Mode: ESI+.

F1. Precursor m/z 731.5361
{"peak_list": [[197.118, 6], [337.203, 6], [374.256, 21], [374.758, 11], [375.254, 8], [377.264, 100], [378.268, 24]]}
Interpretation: Tentative composition C42H76NaO8+. A better scan would help confirm this. Estimated probability 0.74. It comes off at 8.1 min.
Peak formulas, by exact mass: m/z 197.118 C11H17O3+; m/z 337.203 C19H29O5+

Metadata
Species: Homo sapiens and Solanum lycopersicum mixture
Instrument: maXis
Study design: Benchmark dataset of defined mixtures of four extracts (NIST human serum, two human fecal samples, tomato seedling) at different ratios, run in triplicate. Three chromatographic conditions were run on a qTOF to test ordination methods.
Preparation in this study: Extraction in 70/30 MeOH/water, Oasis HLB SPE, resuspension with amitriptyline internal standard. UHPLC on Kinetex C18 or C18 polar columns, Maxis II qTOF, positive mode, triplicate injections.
Serum percent: 0
Material: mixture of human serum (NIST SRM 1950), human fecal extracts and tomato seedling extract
Extract: 70/30 methanol/water, SPE Oasis HLB
Title: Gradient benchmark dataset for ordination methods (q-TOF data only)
